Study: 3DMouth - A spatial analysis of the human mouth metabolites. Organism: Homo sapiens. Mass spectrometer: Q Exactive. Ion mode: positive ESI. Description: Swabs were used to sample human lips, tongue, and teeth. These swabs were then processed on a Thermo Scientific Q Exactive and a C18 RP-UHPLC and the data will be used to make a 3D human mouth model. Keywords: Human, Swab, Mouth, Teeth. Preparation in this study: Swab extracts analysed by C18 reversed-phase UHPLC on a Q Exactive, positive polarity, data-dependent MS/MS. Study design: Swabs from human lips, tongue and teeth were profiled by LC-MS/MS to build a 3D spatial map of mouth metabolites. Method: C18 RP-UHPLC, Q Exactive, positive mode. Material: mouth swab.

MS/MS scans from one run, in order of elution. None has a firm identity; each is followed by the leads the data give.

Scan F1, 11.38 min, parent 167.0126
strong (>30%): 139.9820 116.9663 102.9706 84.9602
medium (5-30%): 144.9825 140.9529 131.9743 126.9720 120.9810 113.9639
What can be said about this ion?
Likely inorganic or metal-containing ion. Estimated probability 0.80.

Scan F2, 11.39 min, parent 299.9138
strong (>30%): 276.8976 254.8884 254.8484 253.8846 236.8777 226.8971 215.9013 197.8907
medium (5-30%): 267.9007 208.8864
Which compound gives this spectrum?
Likely inorganic or metal-containing ion. Estimated probability 0.80.

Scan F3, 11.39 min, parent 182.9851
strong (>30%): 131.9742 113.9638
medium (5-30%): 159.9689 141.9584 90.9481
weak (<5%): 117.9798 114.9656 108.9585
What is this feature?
Likely inorganic or metal-containing ion. Estimated probability 0.80.
